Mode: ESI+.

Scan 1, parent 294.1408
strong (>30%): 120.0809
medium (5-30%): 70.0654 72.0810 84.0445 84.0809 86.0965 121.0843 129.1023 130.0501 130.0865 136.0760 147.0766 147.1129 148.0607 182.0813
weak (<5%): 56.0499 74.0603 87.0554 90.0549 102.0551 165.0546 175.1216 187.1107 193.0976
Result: Low-mass fragments fit 130.0501 C5H8NO3+, 120.0809 C8H10N+, 86.0965 C5H12N+, 84.0809 C5H10N+, 84.0445 C4H6NO+, 72.0810 C4H10N+, 70.0654 C4H8N+. Often a marker: 120.0809 (phenylalanine immonium), 84.0809 (lysine or pipecolate immonium), 70.0654 (proline immonium); isomers are possible. RT = 35 s

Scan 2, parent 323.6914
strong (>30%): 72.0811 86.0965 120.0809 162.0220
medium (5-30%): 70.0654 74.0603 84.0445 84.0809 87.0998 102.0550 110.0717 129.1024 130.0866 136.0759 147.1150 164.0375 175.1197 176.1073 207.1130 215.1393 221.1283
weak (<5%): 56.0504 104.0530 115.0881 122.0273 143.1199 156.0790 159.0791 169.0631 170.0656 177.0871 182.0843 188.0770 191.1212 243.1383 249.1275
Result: Low-mass fragments fit 120.0809 C8H10N+, 102.0550 C4H8NO2+, 86.0965 C5H12N+, 84.0809 C5H10N+, 84.0445 C4H6NO+, 74.0603 C3H8NO+, 72.0811 C4H10N+, 70.0654 C4H8N+. Often a marker: 120.0809 (phenylalanine immonium), 86.0965 (leucine or isoleucine immonium), 84.0809 (lysine or pipecolate immonium); isomers are possible. RT = 38 s

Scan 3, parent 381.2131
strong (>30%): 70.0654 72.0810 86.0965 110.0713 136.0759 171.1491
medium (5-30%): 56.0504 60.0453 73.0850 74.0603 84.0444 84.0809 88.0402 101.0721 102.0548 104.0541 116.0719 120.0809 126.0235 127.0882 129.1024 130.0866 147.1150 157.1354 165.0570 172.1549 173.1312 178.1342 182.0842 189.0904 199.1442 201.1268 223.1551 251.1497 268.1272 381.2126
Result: Ion C16H30N4NaO5+, likely [M+Na]+ of C16H30N4O5; structure open. RT = 103 s.
Candidates for C16H30N4O5 [M+Na]+, with the chance of each: Ile-Gln-Val, CCC(C)C(N)C(=O)NC(CCC(N)=O)C(=O)NC(C(=O)O)C(C)C 14% | Leu-Gln-Val, CC(C)CC(N)C(=O)NC(CCC(N)=O)C(=O)NC(C(=O)O)C(C)C 3% | not listed 83%
Assigned peaks: 381.2126: C16H30N4NaO5+ precursor | 268.1272: C10H19N3NaO4+ | 201.1268: C14H17O+ | 199.1442: C10H19N2O2+ | 189.0904: C12H13O2+ | 178.1342: C10H16N3+ | 171.1491: C9H19N2O+ | 136.0759: C8H10NO+ | 130.0866: C6H12NO2+ | 129.1024: C6H13N2O+ | 120.0809: C8H10N+ | 110.0713: C5H8N3+ | 102.0548: C4H8NO2+ | 101.0721: C4H9N2O+ | 88.0402: C3H6NO2+ | 86.0965: C5H12N+ | 84.0809: C5H10N+ | 84.0444: C4H6NO+ | 74.0603: C3H8NO+ | 72.0810: C4H10N+ | 70.0654: C4H8N+ | 60.0453: C2H6NO+ | 56.0504: C3H6N+

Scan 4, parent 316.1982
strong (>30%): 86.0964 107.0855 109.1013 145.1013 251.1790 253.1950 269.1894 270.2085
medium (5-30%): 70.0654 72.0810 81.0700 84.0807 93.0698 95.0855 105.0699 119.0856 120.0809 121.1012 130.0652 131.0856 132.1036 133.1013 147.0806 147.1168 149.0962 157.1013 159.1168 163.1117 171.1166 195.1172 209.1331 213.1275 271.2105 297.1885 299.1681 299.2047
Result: Low-mass fragments fit 159.1168 C12H15+, 147.1168 C11H15+, 145.1013 C11H13+, 133.1013 C10H13+, 131.0856 C10H11+, 121.1012 C9H13+, 120.0809 C8H10N+, 119.0856 C9H11+, 109.1013 C8H13+, 107.0855 C8H11+, 105.0699 C8H9+, 95.0855 C7H11+, 93.0698 C7H9+, 86.0964 C5H12N+, 84.0807 C5H10N+, 81.0700 C6H9+, 72.0810 C4H10N+, 70.0654 C4H8N+. Often a marker: 120.0809 (phenylalanine immonium), 86.0964 (leucine or isoleucine immonium), 84.0807 (lysine or pipecolate immonium); isomers are possible. RT = 163 s

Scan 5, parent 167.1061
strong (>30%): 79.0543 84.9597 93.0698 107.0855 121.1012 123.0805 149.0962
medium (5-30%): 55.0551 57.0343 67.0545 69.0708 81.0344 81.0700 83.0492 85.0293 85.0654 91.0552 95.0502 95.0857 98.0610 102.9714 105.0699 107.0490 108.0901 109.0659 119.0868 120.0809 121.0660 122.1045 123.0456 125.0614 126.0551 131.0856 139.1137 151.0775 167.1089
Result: Precursor loses H2O to 149.0962, 2 H2O to 131.0856, CH2O2 to 121.1012, C2H4O2 to 107.0855. Tentative formulas, best first: C10H15O2+ (score 0.92, explains 79%). If right, neutral C10H14O2, [M+H]+. Assuming C10H15O2+: peaks explained: 149.0962 C10H13O+, 131.0856 C10H11+, 123.0805 C8H11O+, 121.1012 C9H13+, 121.0660 C8H9O+, 109.0659 C7H9O+, 107.0855 C8H11+, 107.0490 C7H7O+, 105.0699 C8H9+, 95.0857 C7H11+, 95.0502 C6H7O+, 93.0698 C7H9+, 91.0552 C7H7+, 85.0654 C5H9O+, 85.0293 C4H5O2+, 83.0492 C5H7O+, 81.0700 C6H9+, 81.0344 C5H5O+, 79.0543 C6H7+, 69.0708 C5H9+, 67.0545 C5H7+, 57.0343 C3H5O+, 55.0551 C4H7+. RT = 186 s

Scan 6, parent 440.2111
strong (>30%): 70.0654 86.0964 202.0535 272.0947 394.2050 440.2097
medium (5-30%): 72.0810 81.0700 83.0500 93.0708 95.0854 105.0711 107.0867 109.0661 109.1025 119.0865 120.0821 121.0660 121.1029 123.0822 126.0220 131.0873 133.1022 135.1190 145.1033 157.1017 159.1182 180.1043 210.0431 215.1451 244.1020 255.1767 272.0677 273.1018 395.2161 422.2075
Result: Precursor loses CH2O2 to 394.2050. Low-mass fragments fit 157.1017 C12H13+, 133.1022 C10H13+, 121.0660 C8H9O+, 119.0865 C9H11+, 107.0867 C8H11+, 105.0711 C8H9+, 95.0854 C7H11+, 93.0708 C7H9+, 86.0964 C5H12N+, 83.0500 C5H7O+, 81.0700 C6H9+, 72.0810 C4H10N+, 70.0654 C4H8N+. Often a marker: 86.0964 (leucine or isoleucine immonium), 70.0654 (proline immonium); isomers are possible. RT = 188 s

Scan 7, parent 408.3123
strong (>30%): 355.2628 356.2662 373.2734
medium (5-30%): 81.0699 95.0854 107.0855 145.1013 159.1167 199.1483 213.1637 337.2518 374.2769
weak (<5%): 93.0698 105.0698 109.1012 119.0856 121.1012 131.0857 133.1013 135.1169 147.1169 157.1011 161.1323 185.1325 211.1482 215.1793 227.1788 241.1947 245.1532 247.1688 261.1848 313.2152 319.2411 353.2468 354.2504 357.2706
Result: [M+NH4]+ of C24H38O4; a weak lead is 7alpha-hydroxy-3-oxo-5beta-cholan-24-oate, CC(CCC(=O)O)C1CCC2C3C(O)CC4CC(=O)CCC4(C)C3CCC12C or something close to it. Class: Steroids and steroid derivatives. RT = 224 s.
Candidates for C24H38O4 [M+NH4]+, with the chance of each: Apocholic acid, CC(CCC(=O)O)C1CCC2=C3CCC4CC(O)CCC4(C)C3CC(O)C21C 30% | 7alpha-hydroxy-3-oxo-5beta-cholan-24-oate, CC(CCC(=O)O)C1CCC2C3C(O)CC4CC(=O)CCC4(C)C3CCC12C 12% | not listed 58%
Assigned peaks: 373.2734: C24H37O3+ loss of H2O + NH3 | 355.2628: C24H35O2+ loss of 2 H2O + NH3 | 337.2518: C24H33O+ loss of H9NO3 | 319.2411: C24H31+ loss of H11NO4 | 313.2152: C21H29O2+ loss of C3H13NO2 | 213.1637: C16H21+ | 199.1483: C15H19+ | 159.1167: C12H15+ | 147.1169: C11H15+ | 145.1013: C11H13+ | 133.1013: C10H13+ | 119.0856: C9H11+ | 107.0855: C8H11+ | 105.0698: C8H9+ | 95.0854: C7H11+ | 81.0699: C6H9+

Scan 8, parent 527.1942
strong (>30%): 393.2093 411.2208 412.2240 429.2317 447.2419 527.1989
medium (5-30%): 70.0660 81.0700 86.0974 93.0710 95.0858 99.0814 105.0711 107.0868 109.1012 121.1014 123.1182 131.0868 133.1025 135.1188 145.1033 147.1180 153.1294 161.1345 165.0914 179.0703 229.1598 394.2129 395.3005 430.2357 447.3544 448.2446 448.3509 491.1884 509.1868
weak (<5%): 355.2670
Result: Precursor loses H2O to 509.1868. Low-mass fragments fit 147.1180 C11H15+, 131.0868 C10H11+, 121.1014 C9H13+, 109.1012 C8H13+, 107.0868 C8H11+, 105.0711 C8H9+, 99.0814 C6H11O+, 95.0858 C7H11+, 93.0710 C7H9+, 86.0974 C5H12N+, 81.0700 C6H9+, 70.0660 C4H8N+. RT = 225 s

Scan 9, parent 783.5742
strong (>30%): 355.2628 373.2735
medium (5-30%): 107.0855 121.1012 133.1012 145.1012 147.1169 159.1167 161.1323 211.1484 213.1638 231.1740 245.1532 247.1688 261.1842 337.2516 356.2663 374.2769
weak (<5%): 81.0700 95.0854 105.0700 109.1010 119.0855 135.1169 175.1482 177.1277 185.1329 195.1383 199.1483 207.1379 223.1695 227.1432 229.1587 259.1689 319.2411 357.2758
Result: Low-mass fragments fit 161.1323 C12H17+, 159.1167 C12H15+, 147.1169 C11H15+, 145.1012 C11H13+, 133.1012 C10H13+, 121.1012 C9H13+, 107.0855 C8H11+. RT = 262 s

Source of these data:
Sample origin: Mus musculus
Acquired on: Q-Exactive
Preparation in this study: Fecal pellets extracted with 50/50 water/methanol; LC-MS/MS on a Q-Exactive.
Run details: setting: In chamber; time: collection 4; latitude and longitude as deposited: 32.84 N, 117.26 W; genotype: LDLR knockout; cage: 2; medium: high-fat diet; treatment: intermittent hypoxia (IHH); extract: 50/50 water/methanol; dose: 8 weeks; material: feces
Title: Mouse Fecal Metabolites
Tags: Mouse, Fecal, Feces
